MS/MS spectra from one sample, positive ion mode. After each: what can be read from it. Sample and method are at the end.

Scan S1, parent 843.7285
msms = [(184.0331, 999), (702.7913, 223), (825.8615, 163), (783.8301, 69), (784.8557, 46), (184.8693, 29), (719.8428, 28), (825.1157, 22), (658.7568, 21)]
Tentative composition C49H100N2O6P+. A better scan would help confirm this. Some main peaks are unassigned, so the spectrum may be mixed. Retention time: 65.1 min.

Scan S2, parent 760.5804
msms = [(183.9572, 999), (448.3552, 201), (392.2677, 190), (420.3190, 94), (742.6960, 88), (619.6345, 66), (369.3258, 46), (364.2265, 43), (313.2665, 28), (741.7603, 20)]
Tentative composition C42H83NO8P+. A better scan would help confirm this. Retention time: 65.4 min.

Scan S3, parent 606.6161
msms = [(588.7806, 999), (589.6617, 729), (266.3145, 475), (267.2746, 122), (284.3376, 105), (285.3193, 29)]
Composition C40H80NO2+; not identified further. A better scan would help confirm this. Some main peaks are unassigned, so the spectrum may be mixed. Retention time: 64.2 min.

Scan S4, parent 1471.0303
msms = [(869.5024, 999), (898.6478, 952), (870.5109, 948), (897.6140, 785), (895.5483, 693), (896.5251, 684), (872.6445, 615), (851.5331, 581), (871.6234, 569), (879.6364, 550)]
Tentative composition C81H150NO17P2+. A better scan would help confirm this. Some main peaks are unassigned, so the spectrum may be mixed. Retention time: 65.4 min.

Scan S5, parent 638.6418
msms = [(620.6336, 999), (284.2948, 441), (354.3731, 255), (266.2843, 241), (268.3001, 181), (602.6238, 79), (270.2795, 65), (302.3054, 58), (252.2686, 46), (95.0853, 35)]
Likely the lipid Cer 41:0;O2 (C41H83NO3, [M+H]+). Confidence 0.82. Retention time: 65.5 min.
Peak assignments: 252.2686: C17H34N+; 266.2843: C18H36N+; 268.3001: C18H38N+; 270.2795: C17H36NO+; 284.2948: C18H38NO+; 302.3054: C18H40NO2+; 354.3731: C23H48NO+; 602.6238: C41H80NO+ loss of 2 H2O; 620.6336: C41H82NO2+ loss of H2O

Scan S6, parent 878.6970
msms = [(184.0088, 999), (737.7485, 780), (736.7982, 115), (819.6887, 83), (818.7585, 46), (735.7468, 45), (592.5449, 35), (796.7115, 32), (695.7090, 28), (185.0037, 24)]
Tentative composition C52H97NO7P+. This ion alone may not settle the call. Retention time: 64.0 min.

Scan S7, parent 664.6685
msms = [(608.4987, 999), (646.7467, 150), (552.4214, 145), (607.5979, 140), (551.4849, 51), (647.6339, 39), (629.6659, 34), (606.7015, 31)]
Likely inorganic or metal-containing ion. A better scan would help confirm this. Confidence 0.78. Retention time: 64.2 min.

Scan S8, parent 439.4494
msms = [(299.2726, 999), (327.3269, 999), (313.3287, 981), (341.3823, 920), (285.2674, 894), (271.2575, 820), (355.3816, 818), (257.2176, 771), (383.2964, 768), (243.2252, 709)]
Tentative composition C29H59O2+. Some main peaks are unassigned, so the spectrum may be mixed. Retention time: 65.1 min.

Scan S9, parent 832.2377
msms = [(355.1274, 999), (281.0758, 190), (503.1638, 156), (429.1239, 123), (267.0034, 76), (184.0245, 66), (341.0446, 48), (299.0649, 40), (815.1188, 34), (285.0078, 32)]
Likely siloxane background ion. A better scan would help confirm this. Confidence 0.93. Retention time: 65.2 min.

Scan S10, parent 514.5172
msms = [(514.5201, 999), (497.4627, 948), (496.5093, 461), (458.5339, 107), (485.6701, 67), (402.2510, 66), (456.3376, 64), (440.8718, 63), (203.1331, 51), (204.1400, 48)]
Tentative composition C32H68NO3+. A better scan would help confirm this. Retention time: 63.9 min.

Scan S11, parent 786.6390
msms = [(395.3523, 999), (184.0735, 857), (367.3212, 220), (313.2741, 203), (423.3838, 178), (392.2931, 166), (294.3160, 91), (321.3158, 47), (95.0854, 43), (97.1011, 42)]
A weak lead: PE O-40:2, C45H88NO7P, [M+H]+. Confidence 0.55. Retention time: 64.9 min.
Peak assignments: 95.0854: C7H11+; 97.1011: C7H13+; 184.0735: C5H15NO4P+; 294.3160: C20H40N+; 313.2741: C19H37O3+; 321.3158: C22H41O+; 367.3212: C23H43O3+; 392.2931: C20H43NO4P+; 395.3523: C25H47O3+; 423.3838: C27H51O3+

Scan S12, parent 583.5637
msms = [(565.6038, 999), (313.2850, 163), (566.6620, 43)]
Tentative composition C37H75O4+. A better scan would help confirm this. Some main peaks are unassigned, so the spectrum may be mixed. Retention time: 65.3 min.

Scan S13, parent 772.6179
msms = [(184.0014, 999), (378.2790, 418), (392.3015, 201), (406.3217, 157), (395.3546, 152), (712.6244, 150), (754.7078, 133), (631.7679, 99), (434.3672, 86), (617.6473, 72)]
Tentative composition C44H87NO7P+. Confidence 0.58. Retention time: 63.8 min.
Peak assignments: 184.0014: C3H7NO6P+; 378.2790: C26H36NO+; 395.3546: C28H45N+•

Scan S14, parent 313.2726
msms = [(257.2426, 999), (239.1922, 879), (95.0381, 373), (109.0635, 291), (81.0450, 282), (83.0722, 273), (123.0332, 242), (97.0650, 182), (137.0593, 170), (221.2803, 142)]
Tentative composition C19H37O3+. A better scan would help confirm this. Some main peaks are unassigned, so the spectrum may be mixed. Retention time: 65.4 min.

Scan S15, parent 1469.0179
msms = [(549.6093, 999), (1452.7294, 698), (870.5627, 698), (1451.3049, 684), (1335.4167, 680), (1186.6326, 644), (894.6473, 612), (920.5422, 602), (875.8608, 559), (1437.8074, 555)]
Tentative composition C81H148NO17P2+. Some main peaks are unassigned, so the spectrum may be mixed. Retention time: 65.4 min.

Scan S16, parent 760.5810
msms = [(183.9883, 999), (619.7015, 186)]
Tentative composition C42H83NO8P+. Retention time: 64.4 min.

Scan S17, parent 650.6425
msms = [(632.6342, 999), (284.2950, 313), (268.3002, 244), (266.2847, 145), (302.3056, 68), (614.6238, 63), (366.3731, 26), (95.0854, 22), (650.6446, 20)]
A weak lead: Cer 42:1;O2, C42H83NO3, [M+H]+. Confidence 0.67. Retention time: 64.6 min.
Peak assignments: 266.2847: C18H36N+; 268.3002: C18H38N+; 284.2950: C18H38NO+; 302.3056: C18H40NO2+; 614.6238: C42H80NO+ loss of 2 H2O; 632.6342: C42H82NO2+ loss of H2O; 650.6446: C42H84NO3+ precursor

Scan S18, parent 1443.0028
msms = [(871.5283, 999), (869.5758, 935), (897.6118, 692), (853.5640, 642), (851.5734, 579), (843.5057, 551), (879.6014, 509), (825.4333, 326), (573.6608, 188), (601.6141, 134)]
Tentative composition C79H146NO17P2+. A better scan would help confirm this. Some main peaks are unassigned, so the spectrum may be mixed. Retention time: 65.1 min.

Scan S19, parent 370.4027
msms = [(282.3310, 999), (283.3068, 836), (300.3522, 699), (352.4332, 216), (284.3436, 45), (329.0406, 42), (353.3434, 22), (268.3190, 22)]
Composition C24H52NO+; not identified further. A better scan would help confirm this. Some main peaks are unassigned, so the spectrum may be mixed. Retention time: 64.1 min.

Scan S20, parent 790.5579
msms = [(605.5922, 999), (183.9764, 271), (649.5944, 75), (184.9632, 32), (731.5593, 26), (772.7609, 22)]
Composition C42H81NO10P+; not identified further. A better scan would help confirm this. Retention time: 64.9 min.

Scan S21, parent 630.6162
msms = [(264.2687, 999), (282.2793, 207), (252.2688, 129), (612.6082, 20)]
A weak lead: Cer 42:2;O2, C42H81NO3, [M+H-H2O]+. Confidence 0.67. Retention time: 63.9 min.
Peak assignments: 252.2688: C17H34N+; 264.2687: C18H34N+; 282.2793: C18H36NO+

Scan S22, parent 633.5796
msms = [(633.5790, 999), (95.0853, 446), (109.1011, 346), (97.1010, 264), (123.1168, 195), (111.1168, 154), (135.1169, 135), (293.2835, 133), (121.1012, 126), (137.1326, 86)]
Tentative composition C41H77O4+. Confidence 0.81. Retention time: 65.4 min.
Peak assignments: 95.0853: C7H11+; 97.1010: C7H13+; 109.1011: C8H13+; 111.1168: C8H15+; 121.1012: C9H13+; 123.1168: C9H15+; 135.1169: C10H15+; 137.1326: C10H17+; 293.2835: C20H37O+; 633.5790: C41H77O4+ precursor

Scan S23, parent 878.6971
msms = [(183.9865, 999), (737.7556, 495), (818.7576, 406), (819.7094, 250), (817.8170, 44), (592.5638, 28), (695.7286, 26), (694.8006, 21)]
Tentative composition C52H97NO7P+. A better scan would help confirm this. Retention time: 64.9 min.

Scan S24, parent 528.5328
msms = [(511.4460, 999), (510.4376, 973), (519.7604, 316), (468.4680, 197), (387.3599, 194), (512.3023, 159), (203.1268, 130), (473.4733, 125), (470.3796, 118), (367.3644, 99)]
Tentative composition C33H70NO3+. A better scan would help confirm this. Retention time: 65.1 min.

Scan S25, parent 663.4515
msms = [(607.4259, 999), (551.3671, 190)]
[M+H]+ of C42H63O4P, probably Tris(2,4-di-tert-butylphenyl)phosphate, CC(C)(C)c1ccc(OP(=O)(Oc2ccc(C(C)(C)C)cc2C(C)(C)C)Oc2ccc(C(C)(C)C)cc2C(C)(C)C)c(C(C)(C)C)c1. Likely class: Organic phosphoric acids and derivatives. A better scan would help confirm this. Confidence 0.80. Retention time: 64.8 min.
Peak assignments: 551.3671: C35H52O3P+; 607.4259: C39H60O3P+ loss of C3H4O
Chance of each structure for C42H63O4P [M+H]+: Tris(2,4-di-tert-butylphenyl)phosphate, CC(C)(C)c1ccc(OP(=O)(Oc2ccc(C(C)(C)C)cc2C(C)(C)C)Oc2ccc(C(C)(C)C)cc2C(C)(C)C)c(C(C)(C)C)c1 0.80; tris(3,5-ditert-butylphenyl) phosphate, CC(C)(C)c1cc(OP(=O)(Oc2cc(C(C)(C)C)cc(C(C)(C)C)c2)Oc2cc(C(C)(C)C)cc(C(C)(C)C)c2)cc(C(C)(C)C)c1 0.03; something else 0.17

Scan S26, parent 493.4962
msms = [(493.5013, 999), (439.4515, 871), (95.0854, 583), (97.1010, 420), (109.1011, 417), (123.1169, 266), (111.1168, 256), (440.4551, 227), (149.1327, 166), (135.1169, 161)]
Formula candidates: C33H65O2+ (95% of fragment height). Under C33H65O2+: assigned ions: 439.4515 C29H59O2+, 149.1327 C11H17+, 135.1169 C10H15+, 123.1169 C9H15+, 111.1168 C8H15+, 109.1011 C8H13+, 97.1010 C7H13+, 95.0854 C7H11+. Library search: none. Retention time: 65.0 min.

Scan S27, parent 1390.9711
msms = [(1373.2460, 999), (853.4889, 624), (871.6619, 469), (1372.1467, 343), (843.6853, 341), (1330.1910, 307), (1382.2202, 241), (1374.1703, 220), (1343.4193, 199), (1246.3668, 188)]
Tentative composition C75H142NO17P2+. Retention time: 64.7 min.

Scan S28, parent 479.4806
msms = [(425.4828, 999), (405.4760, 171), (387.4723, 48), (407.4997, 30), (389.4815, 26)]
Tentative composition C32H63O2+. A better scan would help confirm this. Some main peaks are unassigned, so the spectrum may be mixed. Retention time: 63.9 min.

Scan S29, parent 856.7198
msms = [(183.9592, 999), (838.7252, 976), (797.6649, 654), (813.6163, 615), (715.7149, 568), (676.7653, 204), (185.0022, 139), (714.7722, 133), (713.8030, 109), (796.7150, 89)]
Tentative composition C50H98NO9+. A better scan would help confirm this. Some main peaks are unassigned, so the spectrum may be mixed. Retention time: 64.5 min.

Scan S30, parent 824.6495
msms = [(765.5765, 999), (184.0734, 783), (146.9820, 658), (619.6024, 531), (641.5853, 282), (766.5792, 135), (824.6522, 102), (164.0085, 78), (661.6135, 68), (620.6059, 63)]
A weak lead: PC O-38:1, C46H92NO7P, [M+Na]+. Confidence 0.59. Retention time: 64.9 min.
Peak assignments: 146.9820: C2H5NaO4P+; 164.0085: C2H8NNaO4P+; 765.5765: C43H83NaO7P+ loss of C3H9N; 824.6522: C46H92NNaO7P+ precursor

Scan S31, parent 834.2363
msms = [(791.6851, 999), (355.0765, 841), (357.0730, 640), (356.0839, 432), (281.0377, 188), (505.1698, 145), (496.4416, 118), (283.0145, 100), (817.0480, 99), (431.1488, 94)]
Likely siloxane background ion. A better scan would help confirm this. Confidence 0.93. Retention time: 65.3 min.

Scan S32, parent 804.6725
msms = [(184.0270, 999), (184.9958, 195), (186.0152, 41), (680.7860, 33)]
Tentative composition C46H93NO7P+. The selected precursor is its M+2 isotope peak. Retention time: 64.5 min.

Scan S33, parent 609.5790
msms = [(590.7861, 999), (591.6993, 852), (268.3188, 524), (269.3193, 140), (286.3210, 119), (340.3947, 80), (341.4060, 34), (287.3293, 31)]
Likely inorganic or metal-containing ion. A better scan would help confirm this. Confidence 0.78. Retention time: 65.5 min.

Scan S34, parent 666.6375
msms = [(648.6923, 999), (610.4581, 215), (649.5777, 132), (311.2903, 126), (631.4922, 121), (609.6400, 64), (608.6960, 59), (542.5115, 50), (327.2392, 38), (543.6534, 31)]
Tentative composition C42H84NO4+. Some main peaks are unassigned, so the spectrum may be mixed. Retention time: 64.8 min.

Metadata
Species: Homo sapiens
MS platform: LTQ Orbitrap Velos
Sample: treatment: mock infection; material: Calu-3 2B4 cells; method: lipidomics, positive mode; time: 24 hours
Title: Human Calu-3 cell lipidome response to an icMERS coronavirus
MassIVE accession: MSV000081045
